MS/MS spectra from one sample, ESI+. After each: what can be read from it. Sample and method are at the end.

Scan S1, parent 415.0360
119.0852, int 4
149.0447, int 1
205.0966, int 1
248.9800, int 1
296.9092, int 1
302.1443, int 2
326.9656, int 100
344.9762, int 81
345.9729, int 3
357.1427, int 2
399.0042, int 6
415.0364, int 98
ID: Likely inorganic or metal-containing ion. tR 18.8 min.

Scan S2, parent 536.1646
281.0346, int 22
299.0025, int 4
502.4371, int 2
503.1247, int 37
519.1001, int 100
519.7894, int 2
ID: Likely siloxane background ion. A better scan would help confirm this. tR 18.9 min.

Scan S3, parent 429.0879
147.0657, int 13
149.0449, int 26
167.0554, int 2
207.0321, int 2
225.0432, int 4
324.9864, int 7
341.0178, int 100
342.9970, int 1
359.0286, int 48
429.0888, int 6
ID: Likely siloxane background ion. tR 18.9 min.

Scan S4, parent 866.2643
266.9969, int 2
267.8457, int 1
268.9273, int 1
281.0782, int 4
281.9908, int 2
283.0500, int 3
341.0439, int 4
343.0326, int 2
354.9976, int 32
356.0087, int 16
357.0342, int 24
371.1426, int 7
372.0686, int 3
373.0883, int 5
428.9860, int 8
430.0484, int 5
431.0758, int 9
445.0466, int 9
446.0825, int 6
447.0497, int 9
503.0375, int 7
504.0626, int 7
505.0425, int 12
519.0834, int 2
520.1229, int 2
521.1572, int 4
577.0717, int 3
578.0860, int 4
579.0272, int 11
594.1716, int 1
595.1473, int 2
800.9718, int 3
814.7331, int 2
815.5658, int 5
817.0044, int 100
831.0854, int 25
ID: Likely siloxane background ion. A better scan would help confirm this. tR 18.8 min.

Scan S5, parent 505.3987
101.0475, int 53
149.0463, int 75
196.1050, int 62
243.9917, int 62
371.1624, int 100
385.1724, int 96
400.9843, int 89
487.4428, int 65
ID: Ion formula probably C30H53N2O4+. A better scan would help confirm this. tR 18.4 min.

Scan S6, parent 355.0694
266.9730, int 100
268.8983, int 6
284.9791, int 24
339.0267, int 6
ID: Likely siloxane background ion. A better scan would help confirm this. tR 18.9 min.

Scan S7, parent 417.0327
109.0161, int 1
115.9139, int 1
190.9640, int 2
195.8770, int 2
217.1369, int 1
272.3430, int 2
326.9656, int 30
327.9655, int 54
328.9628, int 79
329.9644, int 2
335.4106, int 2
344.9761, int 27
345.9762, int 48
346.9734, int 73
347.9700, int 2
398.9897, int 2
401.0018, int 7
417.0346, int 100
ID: Likely inorganic or metal-containing ion. tR 18.7 min.

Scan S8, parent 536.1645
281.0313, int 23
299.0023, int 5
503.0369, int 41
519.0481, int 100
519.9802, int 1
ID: Likely siloxane background ion. A better scan would help confirm this. tR 18.6 min.

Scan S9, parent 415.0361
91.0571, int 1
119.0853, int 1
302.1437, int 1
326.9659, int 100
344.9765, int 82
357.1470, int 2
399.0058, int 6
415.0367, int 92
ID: Likely inorganic or metal-containing ion. tR 18.6 min.

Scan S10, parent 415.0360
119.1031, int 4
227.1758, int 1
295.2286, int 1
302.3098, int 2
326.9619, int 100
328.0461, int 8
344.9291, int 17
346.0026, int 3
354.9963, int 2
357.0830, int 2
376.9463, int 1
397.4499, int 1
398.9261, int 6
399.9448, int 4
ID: Likely inorganic or metal-containing ion. tR 18.8 min.

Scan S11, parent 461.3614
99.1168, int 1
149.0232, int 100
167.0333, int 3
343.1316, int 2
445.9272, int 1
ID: Tentatively 1-O-decyl 2-O-(9-methyldecyl) benzene-1,2-dicarboxylate, CCCCCCCCCCOC(=O)c1ccccc1C(=O)OCCCCCCCCC(C)C or a related isomer (C29H48O4, [M+H]+). Class: Benzene and substituted derivatives. tR 18.4 min.
Possible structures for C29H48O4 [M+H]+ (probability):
- 1-O-decyl 2-O-undecyl benzene-1,2-dicarboxylate, CCCCCCCCCCCOC(=O)c1ccccc1C(=O)OCCCCCCCCCC (25%)
- CCCCCCCCCCCCCCOC(=O)c1ccccc1C(=O)OC(C(C)C)C(C)C (4%)
- 2-O-heptan-2-yl 1-O-tetradecyl benzene-1,2-dicarboxylate, CCCCCCCCCCCCCCOC(=O)c1ccccc1C(=O)OC(C)CCCCC (3%)
- 1-O-decyl 2-O-(9-methyldecyl) benzene-1,2-dicarboxylate, CCCCCCCCCCOC(=O)c1ccccc1C(=O)OCCCCCCCCC(C)C (3%)
- none of these (65%)
Peak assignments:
- m/z 149.0232 C8H5O3+

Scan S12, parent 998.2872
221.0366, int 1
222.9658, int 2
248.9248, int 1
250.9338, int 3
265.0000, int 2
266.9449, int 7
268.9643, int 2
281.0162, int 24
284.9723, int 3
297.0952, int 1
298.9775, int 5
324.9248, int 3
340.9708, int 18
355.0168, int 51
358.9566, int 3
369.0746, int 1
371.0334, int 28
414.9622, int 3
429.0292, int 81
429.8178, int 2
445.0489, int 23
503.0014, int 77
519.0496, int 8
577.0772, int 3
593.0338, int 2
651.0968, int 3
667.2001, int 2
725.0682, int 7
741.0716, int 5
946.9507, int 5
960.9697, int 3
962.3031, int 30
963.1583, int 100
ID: Likely siloxane background ion. A better scan would help confirm this. tR 19.0 min.

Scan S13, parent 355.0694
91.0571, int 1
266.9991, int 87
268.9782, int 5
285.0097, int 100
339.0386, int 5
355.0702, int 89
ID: Likely siloxane background ion. tR 18.9 min.

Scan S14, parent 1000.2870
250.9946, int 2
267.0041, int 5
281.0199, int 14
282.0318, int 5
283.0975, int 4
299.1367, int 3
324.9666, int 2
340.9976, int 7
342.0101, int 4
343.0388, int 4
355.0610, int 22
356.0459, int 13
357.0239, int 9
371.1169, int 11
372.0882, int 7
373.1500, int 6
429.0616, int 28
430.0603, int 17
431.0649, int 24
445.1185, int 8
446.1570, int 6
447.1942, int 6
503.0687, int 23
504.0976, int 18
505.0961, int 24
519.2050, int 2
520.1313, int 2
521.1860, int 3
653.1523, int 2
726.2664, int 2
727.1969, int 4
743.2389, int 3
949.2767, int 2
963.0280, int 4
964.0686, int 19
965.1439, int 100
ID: Likely siloxane background ion. A better scan would help confirm this. tR 19.0 min.

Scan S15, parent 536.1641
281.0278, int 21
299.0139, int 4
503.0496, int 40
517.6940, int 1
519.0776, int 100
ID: Likely siloxane background ion. A better scan would help confirm this. tR 18.8 min.

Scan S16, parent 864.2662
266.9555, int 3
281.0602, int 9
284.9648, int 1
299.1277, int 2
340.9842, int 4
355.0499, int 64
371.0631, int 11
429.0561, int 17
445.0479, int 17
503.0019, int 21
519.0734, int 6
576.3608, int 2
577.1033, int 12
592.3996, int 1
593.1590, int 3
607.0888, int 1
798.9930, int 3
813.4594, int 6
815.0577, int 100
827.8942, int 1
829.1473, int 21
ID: Likely siloxane background ion. A better scan would help confirm this. tR 19.0 min.

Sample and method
Mass spectrometer: LTQ Velos ETD
Run type: blank
Method: lipidomics LC-MS/MS positive mode
Project: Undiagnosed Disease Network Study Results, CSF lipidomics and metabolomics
